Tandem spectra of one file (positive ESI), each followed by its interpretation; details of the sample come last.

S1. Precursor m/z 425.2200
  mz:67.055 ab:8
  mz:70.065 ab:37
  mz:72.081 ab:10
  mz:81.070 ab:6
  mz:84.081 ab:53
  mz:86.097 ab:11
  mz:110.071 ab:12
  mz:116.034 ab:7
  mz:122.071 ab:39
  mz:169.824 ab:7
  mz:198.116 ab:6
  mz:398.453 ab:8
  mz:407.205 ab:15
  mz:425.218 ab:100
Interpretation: By mass alone: 122.071 C6H8N3+, 116.034 C4H6NO3+, 110.071 C5H8N3+, 86.097 C5H12N+, 84.081 C5H10N+, 81.070 C6H9+, 72.081 C4H10N+, 70.065 C4H8N+, 67.055 C5H7+. Commonly read as 110.071 (histidine immonium), 86.097 (leucine or isoleucine immonium), 84.081 (lysine or pipecolate immonium), though other structures fit. Observed at 188 s.

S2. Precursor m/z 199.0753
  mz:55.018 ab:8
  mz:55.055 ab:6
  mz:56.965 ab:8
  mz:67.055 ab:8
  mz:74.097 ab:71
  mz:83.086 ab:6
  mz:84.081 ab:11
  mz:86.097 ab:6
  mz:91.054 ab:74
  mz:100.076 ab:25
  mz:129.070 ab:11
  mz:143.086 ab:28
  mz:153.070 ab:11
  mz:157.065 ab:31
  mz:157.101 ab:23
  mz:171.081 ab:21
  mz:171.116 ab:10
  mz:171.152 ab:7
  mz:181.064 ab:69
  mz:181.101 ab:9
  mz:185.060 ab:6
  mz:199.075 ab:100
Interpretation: Losses from the precursor: H2O to 181.064, CO to 171.081, C2H2O to 157.065, CH2O2 to 153.070. By mass alone: 153.070 C12H9+, 143.086 C11H11+, 129.070 C10H9+, 91.054 C7H7+, 84.081 C5H10N+, 74.097 C4H12N+, 67.055 C5H7+, 55.055 C4H7+, 55.018 C3H3O+. Commonly read as 91.054 (benzyl or tropylium), 84.081 (lysine or pipecolate immonium), though other structures fit. Observed at 190 s.

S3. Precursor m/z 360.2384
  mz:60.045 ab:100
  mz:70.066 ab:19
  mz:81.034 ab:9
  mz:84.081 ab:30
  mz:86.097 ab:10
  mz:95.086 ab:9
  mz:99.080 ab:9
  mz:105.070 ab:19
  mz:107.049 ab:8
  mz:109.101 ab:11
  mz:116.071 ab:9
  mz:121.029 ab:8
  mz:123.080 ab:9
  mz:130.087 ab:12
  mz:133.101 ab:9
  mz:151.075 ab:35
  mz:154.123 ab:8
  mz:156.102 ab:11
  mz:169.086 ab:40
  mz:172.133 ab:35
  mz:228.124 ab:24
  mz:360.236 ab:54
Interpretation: Formula candidates: C18H34NO6+ 0.68. Under C18H34NO6+: fragments: 228.124 C11H18NO4+, 172.133 C9H18NO2+, 169.086 C9H13O3+, 156.102 C8H14NO2+, 154.123 C9H16NO+, 151.075 C9H11O2+, 133.101 C10H13+, 130.087 C6H12NO2+, 123.080 C8H11O+, 121.029 C7H5O2+, 116.071 C5H10NO2+, 109.101 C8H13+, 107.049 C7H7O+, 105.070 C8H9+, 99.080 C6H11O+, 95.086 C7H11+, 86.097 C5H12N+, 84.081 C5H10N+, 81.034 C5H5O+, 70.066 C4H8N+, 60.045 C2H6NO+. Observed at 193 s.

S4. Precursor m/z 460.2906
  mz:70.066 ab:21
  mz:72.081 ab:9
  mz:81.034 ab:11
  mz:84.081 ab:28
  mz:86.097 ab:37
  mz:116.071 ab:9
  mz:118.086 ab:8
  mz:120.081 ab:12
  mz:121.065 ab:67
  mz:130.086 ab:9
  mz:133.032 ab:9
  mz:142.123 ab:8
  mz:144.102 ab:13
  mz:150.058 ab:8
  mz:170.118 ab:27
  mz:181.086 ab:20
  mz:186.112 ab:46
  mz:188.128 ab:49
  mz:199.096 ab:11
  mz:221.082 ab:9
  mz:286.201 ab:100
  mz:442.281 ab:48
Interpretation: Losses from the precursor: H2O to 442.281. Formula candidates: C23H42NO8+ 0.70. Under C23H42NO8+: assigned ions: 442.281 C23H40NO7+, 286.201 C15H28NO4+, 199.096 C10H15O4+, 188.128 C9H18NO3+, 186.112 C9H16NO3+, 181.086 C10H13O3+, 170.118 C9H16NO2+, 144.102 C7H14NO2+, 142.123 C8H16NO+, 130.086 C6H12NO2+, 121.065 C8H9O+, 120.081 C8H10N+, 118.086 C5H12NO2+, 116.071 C5H10NO2+, 86.097 C5H12N+, 84.081 C5H10N+, 81.034 C5H5O+, 72.081 C4H10N+, 70.066 C4H8N+. Observed at 194 s.

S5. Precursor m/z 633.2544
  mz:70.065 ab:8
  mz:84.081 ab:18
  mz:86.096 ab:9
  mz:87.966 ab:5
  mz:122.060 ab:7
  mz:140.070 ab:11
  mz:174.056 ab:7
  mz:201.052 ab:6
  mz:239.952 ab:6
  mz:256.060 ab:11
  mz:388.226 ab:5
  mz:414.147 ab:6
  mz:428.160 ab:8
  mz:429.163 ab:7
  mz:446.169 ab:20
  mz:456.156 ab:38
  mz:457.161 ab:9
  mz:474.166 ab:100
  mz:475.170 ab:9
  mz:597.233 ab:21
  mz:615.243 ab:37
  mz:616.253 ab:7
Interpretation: Likely formula C33H36N4O9 ([M+H]+, ion C33H37N4O9+). Observed at 205 s.
Peak assignments: 70.065 = C4H8N+ | 84.081 = C5H10N+ | 86.096 = C5H12N+ | 122.060 = C7H8NO+ | 140.070 = C7H10NO2+ | 256.060 = C14H10NO4+ | 428.160 = C25H22N3O4+ | 429.163 = C17H25N4O9+ | 446.169 = C25H24N3O5+ | 474.166 = C26H24N3O6+ | 597.233 = C33H33N4O7+ loss of 2 H2O | 615.243 = C33H35N4O8+ loss of H2O

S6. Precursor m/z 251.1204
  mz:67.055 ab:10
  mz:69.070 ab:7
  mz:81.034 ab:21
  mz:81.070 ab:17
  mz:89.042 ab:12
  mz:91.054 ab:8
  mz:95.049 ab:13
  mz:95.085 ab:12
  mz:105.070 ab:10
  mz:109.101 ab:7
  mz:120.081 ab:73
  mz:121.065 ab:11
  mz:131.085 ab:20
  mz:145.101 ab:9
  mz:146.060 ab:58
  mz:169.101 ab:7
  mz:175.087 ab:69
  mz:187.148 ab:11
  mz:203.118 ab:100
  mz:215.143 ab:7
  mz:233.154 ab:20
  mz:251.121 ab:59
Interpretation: Tentative composition C13H19N2OS+. Observed at 207 s.
Peak assignments: 67.055 = C5H7+ | 69.070 = C5H9+ | 81.034 = C5H5O+ | 81.070 = C6H9+ | 89.042 = C4H9S+ | 91.054 = C7H7+ | 95.049 = C6H7O+ | 95.085 = C7H11+ | 105.070 = C8H9+ | 109.101 = C8H13+ | 120.081 = C8H10N+ | 121.065 = C8H9O+ | 131.085 = C10H11+ | 145.101 = C11H13+ | 146.060 = C9H8NO+ | 169.101 = C13H13+ loss of H6N2OS | 175.087 = C10H11N2O+ loss of C3H8S | 203.118 = C12H15N2O+ loss of CH4S | 251.121 = precursor

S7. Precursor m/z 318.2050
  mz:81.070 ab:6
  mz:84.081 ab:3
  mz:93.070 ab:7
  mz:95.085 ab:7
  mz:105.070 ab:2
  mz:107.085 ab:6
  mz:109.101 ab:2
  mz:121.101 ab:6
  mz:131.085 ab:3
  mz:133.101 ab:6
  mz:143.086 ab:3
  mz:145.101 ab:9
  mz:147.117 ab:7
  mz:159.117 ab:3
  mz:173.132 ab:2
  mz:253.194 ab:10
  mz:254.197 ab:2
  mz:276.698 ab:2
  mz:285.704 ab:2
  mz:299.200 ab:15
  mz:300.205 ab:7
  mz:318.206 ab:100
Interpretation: Tentative composition C19H28NO3+. A better scan would help confirm this. Observed at 208 s.
Peak assignments: 81.070 = C6H9+ | 84.081 = C5H10N+ | 93.070 = C7H9+ | 95.085 = C7H11+ | 105.070 = C8H9+ | 107.085 = C8H11+ | 109.101 = C8H13+ | 121.101 = C9H13+ | 131.085 = C10H11+ | 133.101 = C10H13+ | 143.086 = C11H11+ | 145.101 = C11H13+ | 147.117 = C11H15+ | 159.117 = C12H15+ | 173.132 = C13H17+ | 318.206 = precursor

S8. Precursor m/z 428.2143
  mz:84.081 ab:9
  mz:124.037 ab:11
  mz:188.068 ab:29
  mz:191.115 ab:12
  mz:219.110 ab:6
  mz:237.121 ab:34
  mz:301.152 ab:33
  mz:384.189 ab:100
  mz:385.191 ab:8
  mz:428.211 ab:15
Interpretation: Likely formula C21H31N3O5 ([M+Na]+, ion C21H31N3NaO5+). This ion alone may not settle the call. Observed at 212 s.
Peak assignments: 84.081 = C5H10N+ | 124.037 = C4H7NNaO2+ | 188.068 = C9H11NNaO2+ | 191.115 = C9H16N2NaO+ | 219.110 = C10H16N2NaO2+ | 237.121 = C10H18N2NaO3+ | 301.152 = C15H22N2NaO3+ | 384.189 = C19H27N3NaO4+ loss of C2H4O | 428.211 = precursor

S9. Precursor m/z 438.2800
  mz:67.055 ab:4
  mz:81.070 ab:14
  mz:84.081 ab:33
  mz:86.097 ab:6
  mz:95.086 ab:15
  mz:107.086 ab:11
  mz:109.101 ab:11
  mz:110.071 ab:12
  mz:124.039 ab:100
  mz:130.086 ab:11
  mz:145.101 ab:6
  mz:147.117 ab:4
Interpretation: By mass alone: 145.101 C11H13+, 130.086 C6H12NO2+, 124.039 C6H6NO2+, 110.071 C5H8N3+, 109.101 C8H13+, 107.086 C8H11+, 95.086 C7H11+, 86.097 C5H12N+, 84.081 C5H10N+, 81.070 C6H9+. Commonly read as 84.081 (lysine or pipecolate immonium), though other structures fit. Observed at 220 s.

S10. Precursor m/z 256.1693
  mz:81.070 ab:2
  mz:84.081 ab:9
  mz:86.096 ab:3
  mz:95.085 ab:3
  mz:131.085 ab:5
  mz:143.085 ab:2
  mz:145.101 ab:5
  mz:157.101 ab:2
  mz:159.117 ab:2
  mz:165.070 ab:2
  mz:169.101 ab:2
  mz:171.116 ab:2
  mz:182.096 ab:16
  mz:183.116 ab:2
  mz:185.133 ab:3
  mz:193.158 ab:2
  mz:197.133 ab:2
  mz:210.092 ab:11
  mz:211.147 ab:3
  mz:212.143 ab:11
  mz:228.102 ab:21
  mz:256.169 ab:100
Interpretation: Tentative composition C17H22NO+. Observed at 222 s.
Peak assignments: 81.070 = C6H9+ | 84.081 = C5H10N+ | 86.096 = C5H12N+ | 95.085 = C7H11+ | 131.085 = C10H11+ | 143.085 = C11H11+ | 145.101 = C11H13+ | 157.101 = C12H13+ loss of C5H9NO | 159.117 = C12H15+ loss of C5H7NO | 169.101 = C13H13+ loss of C4H9NO | 171.116 = C13H15+ loss of C4H7NO | 182.096 = C13H12N+ loss of C4H10O | 183.116 = C14H15+ loss of C3H7NO | 185.133 = C14H17+ loss of C3H5NO | 197.133 = C15H17+ loss of C2H5NO | 211.147 = C16H19+ loss of CH3NO | 212.143 = C15H18N+ loss of C2H4O | 256.169 = precursor

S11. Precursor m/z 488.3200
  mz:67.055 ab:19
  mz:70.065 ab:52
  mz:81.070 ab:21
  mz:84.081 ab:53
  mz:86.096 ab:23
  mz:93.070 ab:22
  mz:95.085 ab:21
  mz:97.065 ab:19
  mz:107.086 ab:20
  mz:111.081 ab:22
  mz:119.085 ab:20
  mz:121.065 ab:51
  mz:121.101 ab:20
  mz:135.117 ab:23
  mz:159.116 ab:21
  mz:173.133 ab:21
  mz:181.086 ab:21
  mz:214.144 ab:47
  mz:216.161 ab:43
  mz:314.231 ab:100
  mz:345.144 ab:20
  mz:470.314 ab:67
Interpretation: By mass alone: 173.133 C13H17+, 135.117 C10H15+, 121.101 C9H13+, 121.065 C8H9O+, 119.085 C9H11+, 111.081 C7H11O+, 107.086 C8H11+, 97.065 C6H9O+, 95.085 C7H11+, 93.070 C7H9+, 86.096 C5H12N+, 84.081 C5H10N+, 81.070 C6H9+, 70.065 C4H8N+, 67.055 C5H7+. Commonly read as 86.096 (leucine or isoleucine immonium), 84.081 (lysine or pipecolate immonium), 70.065 (proline immonium), though other structures fit. Observed at 225 s.

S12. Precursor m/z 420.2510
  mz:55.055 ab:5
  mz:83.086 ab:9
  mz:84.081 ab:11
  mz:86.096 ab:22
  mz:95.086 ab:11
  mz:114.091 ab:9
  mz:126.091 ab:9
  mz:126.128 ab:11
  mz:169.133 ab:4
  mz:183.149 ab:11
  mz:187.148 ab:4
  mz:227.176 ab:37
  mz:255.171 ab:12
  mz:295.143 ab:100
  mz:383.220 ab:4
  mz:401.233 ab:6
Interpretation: By mass alone: 126.128 C8H16N+, 126.091 C7H12NO+, 95.086 C7H11+, 86.096 C5H12N+, 84.081 C5H10N+, 83.086 C6H11+, 55.055 C4H7+. Commonly read as 86.096 (leucine or isoleucine immonium), though other structures fit. Observed at 229 s.

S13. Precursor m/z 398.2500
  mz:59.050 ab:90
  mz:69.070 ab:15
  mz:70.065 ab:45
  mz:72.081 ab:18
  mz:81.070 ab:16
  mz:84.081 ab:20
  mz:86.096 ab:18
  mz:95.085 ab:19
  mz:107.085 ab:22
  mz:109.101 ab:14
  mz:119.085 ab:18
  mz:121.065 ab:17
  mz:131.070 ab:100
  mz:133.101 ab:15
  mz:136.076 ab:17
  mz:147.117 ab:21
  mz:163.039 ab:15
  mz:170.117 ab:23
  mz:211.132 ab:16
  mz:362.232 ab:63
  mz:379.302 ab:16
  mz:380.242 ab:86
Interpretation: By mass alone: 170.117 C9H16NO2+, 147.117 C11H15+, 136.076 C8H10NO+, 133.101 C10H13+, 131.070 C6H11O3+, 121.065 C8H9O+, 119.085 C9H11+, 109.101 C8H13+, 107.085 C8H11+, 95.085 C7H11+, 86.096 C5H12N+, 84.081 C5H10N+, 81.070 C6H9+, 72.081 C4H10N+, 70.065 C4H8N+, 69.070 C5H9+, 59.050 C3H7O+. Commonly read as 136.076 (tyrosine immonium), 86.096 (leucine or isoleucine immonium), 84.081 (lysine or pipecolate immonium), though other structures fit. Formula candidates: C19H37NNaO6+ 0.48. Observed at 231 s.

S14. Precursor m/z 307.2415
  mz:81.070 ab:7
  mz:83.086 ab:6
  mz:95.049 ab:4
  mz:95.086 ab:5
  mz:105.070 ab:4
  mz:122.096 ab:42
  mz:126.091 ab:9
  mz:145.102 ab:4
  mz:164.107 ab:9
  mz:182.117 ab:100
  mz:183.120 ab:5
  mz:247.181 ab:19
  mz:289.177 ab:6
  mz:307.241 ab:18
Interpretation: By mass alone: 83.086 C6H11+, 81.070 C6H9+. Observed at 244 s.

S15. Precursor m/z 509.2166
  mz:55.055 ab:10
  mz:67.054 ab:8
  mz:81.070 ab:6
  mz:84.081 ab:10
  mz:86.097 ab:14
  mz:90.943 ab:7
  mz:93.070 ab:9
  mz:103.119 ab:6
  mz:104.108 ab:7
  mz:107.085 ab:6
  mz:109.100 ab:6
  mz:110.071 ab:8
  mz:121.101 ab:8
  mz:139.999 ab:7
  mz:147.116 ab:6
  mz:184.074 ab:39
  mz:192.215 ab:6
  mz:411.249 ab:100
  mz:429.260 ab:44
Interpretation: Losses from the precursor: SO3 to 429.260. By mass alone: 147.116 C11H15+, 121.101 C9H13+, 110.071 C5H8N3+, 107.085 C8H11+, 104.108 C5H14NO+, 93.070 C7H9+, 86.097 C5H12N+, 84.081 C5H10N+, 81.070 C6H9+, 67.054 C5H7+, 55.055 C4H7+. Observed at 252 s.

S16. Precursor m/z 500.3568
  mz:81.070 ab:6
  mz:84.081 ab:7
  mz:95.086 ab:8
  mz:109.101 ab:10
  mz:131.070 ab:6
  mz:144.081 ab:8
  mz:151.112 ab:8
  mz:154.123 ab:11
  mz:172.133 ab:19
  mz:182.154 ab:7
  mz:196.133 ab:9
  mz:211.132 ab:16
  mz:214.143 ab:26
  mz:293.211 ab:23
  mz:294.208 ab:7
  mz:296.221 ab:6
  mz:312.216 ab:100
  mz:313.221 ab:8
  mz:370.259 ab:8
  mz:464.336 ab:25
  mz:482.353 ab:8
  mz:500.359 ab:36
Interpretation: Tentative composition C27H50NO7+. Observed at 258 s.
Peak assignments: 81.070 = C6H9+ | 84.081 = C5H10N+ | 95.086 = C7H11+ | 109.101 = C8H13+ | 131.070 = C6H11O3+ | 144.081 = C10H10N+ | 151.112 = C10H15O+ | 154.123 = C9H16NO+ | 172.133 = C9H18NO2+ | 182.154 = C11H20NO+ | 196.133 = C11H18NO2+ | 211.132 = C12H19O3+ | 214.143 = C11H20NO3+ | 293.211 = C18H29O3+ | 296.221 = C17H30NO3+ | 312.216 = C17H30NO4+ | 370.259 = C20H36NO5+ | 464.336 = C27H46NO5+ loss of 2 H2O | 500.359 = precursor

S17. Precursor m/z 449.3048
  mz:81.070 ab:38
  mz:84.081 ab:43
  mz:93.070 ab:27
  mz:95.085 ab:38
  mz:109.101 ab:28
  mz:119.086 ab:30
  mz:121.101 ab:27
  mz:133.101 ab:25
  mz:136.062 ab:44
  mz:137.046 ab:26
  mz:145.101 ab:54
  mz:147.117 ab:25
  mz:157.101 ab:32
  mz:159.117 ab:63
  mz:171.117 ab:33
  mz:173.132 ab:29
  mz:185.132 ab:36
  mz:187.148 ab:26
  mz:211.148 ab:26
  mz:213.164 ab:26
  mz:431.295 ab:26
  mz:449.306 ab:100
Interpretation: Losses from the precursor: H2O to 431.295. By mass alone: 173.132 C13H17+, 171.117 C13H15+, 159.117 C12H15+, 157.101 C12H13+, 147.117 C11H15+, 145.101 C11H13+, 137.046 C5H5N4O+, 136.062 C5H6N5+, 133.101 C10H13+, 121.101 C9H13+, 119.086 C9H11+, 109.101 C8H13+, 95.085 C7H11+, 93.070 C7H9+, 84.081 C5H10N+, 81.070 C6H9+. Commonly read as 136.062 (protonated adenine), 84.081 (lysine or pipecolate immonium), though other structures fit. Formula candidates: C23H41N6OS+ 0.34. Observed at 260 s.

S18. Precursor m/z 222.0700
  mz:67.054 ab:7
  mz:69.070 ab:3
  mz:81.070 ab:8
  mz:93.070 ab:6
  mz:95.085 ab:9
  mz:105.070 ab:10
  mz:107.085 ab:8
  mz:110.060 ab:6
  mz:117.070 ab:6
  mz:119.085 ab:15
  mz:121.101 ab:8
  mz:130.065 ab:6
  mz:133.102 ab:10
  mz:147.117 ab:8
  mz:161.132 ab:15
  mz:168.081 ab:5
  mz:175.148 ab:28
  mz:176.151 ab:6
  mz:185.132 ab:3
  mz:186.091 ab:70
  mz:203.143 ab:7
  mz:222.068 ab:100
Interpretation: By mass alone: 133.102 C10H13+, 130.065 C9H8N+, 119.085 C9H11+, 117.070 C9H9+, 110.060 C6H8NO+, 107.085 C8H11+, 105.070 C8H9+, 95.085 C7H11+, 93.070 C7H9+, 81.070 C6H9+, 67.054 C5H7+. Observed at 277 s.

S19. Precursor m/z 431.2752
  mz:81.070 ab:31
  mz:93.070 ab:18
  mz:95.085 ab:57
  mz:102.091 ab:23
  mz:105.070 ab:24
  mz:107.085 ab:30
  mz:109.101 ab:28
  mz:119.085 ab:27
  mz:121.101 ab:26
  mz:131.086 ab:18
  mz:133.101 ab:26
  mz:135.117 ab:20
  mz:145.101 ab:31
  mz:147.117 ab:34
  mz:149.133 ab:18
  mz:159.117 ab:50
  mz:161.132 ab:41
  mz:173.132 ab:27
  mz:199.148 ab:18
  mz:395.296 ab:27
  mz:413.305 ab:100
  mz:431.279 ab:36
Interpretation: Likely formula C24H40O5 ([M+Na]+, ion C24H40NaO5+). Observed at 277 s.
Structure candidates for C24H40O5 [M+Na]+, most likely first: cholic acid, CC(CCC(=O)O)C1CCC2C3C(O)CC4CC(O)CCC4(C)C3CC(O)C12C (0.23) | CC(C(=O)OCCO)C1CCC2C3C(O)CC4CC(O)CCC4(C)C3CCC12C (0.05) | 3alpha,11beta,12beta-Trihydroxy-5beta-cholan-24-oic Acid, CC(CCC(=O)O)C1CCC2C3CCC4CC(O)CCC4(C)C3C(O)C(O)C12C (0.04) | 6a,12a-Dihydroxylithocholic acid, CC(CCC(=O)O)C1CCC2C3CC(O)C4CC(O)CCC4(C)C3CC(O)C12C (0.04) | 1,3,12-Trihydroxycholan-24-oic acid, CC(CCC(=O)O)C1CCC2C3CCC4CC(O)CC(O)C4(C)C3CC(O)C12C (0.03) | other (0.61)
Peak assignments: 81.070 = C6H9+ | 93.070 = C7H9+ | 95.085 = C7H11+ | 105.070 = C8H9+ | 107.085 = C8H11+ | 109.101 = C8H13+ | 119.085 = C9H11+ | 121.101 = C9H13+ | 131.086 = C10H11+ | 133.101 = C10H13+ | 135.117 = C10H15+ | 145.101 = C11H13+ | 147.117 = C11H15+ | 149.133 = C11H17+ | 159.117 = C12H15+ | 161.132 = C12H17+ | 173.132 = C13H17+ | 199.148 = C15H19+ | 431.279 = precursor

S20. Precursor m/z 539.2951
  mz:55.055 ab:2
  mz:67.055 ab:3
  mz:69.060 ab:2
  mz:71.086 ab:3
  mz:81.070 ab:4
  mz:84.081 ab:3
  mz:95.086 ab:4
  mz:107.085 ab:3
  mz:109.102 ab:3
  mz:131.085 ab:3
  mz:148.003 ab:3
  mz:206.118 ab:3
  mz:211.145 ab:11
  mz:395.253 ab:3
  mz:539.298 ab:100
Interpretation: By mass alone: 131.085 C10H11+, 109.102 C8H13+, 107.085 C8H11+, 95.086 C7H11+, 84.081 C5H10N+, 81.070 C6H9+, 71.086 C5H11+, 67.055 C5H7+, 55.055 C4H7+. Commonly read as 84.081 (lysine or pipecolate immonium), though other structures fit. Formula candidates: C27H43N2O9+ 0.48. Observed at 280 s.

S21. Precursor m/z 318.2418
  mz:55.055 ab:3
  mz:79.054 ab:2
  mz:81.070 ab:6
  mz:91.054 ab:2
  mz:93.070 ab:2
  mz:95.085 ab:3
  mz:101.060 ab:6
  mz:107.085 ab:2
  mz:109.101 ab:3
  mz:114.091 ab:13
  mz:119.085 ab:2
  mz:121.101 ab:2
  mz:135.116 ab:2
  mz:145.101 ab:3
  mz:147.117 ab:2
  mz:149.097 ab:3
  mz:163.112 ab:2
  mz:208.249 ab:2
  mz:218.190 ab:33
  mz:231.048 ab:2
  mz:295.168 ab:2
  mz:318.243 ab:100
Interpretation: Likely formula C20H31NO2 ([M+H]+, ion C20H32NO2+). Observed at 292 s.
Peak assignments: 55.055 = C4H7+ | 79.054 = C6H7+ | 81.070 = C6H9+ | 91.054 = C7H7+ | 93.070 = C7H9+ | 95.085 = C7H11+ | 101.060 = C5H9O2+ | 107.085 = C8H11+ | 109.101 = C8H13+ | 114.091 = C6H12NO+ | 119.085 = C9H11+ | 121.101 = C9H13+ | 135.116 = C10H15+ | 145.101 = C11H13+ | 147.117 = C11H15+ | 149.097 = C10H13O+ | 163.112 = C11H15O+ | 218.190 = C15H24N+ | 318.243 = precursor

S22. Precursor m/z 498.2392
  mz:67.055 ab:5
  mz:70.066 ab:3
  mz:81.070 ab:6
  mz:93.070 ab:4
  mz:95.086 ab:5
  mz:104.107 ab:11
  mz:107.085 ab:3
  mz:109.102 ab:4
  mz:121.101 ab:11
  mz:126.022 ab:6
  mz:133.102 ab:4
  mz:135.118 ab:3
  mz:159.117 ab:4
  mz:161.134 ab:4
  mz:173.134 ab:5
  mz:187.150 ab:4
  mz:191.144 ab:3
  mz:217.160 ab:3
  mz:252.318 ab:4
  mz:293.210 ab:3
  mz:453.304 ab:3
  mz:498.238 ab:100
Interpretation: Likely formula C25H37N3O4S ([M+Na]+, ion C25H37N3NaO4S+). Class: Carboxylic acids and derivatives. This ion alone may not settle the call. Observed at 305 s.
Peak assignments: 67.055 = C5H7+ | 70.066 = C4H8N+ | 81.070 = C6H9+ | 93.070 = C7H9+ | 95.086 = C7H11+ | 104.107 = C5H14NO+ | 107.085 = C8H11+ | 109.102 = C8H13+ | 121.101 = C9H13+ | 126.022 = C2H8NO3S+ | 133.102 = C10H13+ | 159.117 = C12H15+ | 191.144 = C13H19O+ | 293.210 = C18H29O3+ | 498.238 = precursor

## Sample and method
Source: Mus musculus
Acquired on: Q Exactive
Material: stool
Latitude and longitude as deposited: 42.06 N, 87.67 W
Strain: C57BL/6N
Extract: methanol-water (1:1)
Sleep: sleep deprivation
Time: surgery
Treatment: MV
Method: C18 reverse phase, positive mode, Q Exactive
Study: ONR Primary - Stool
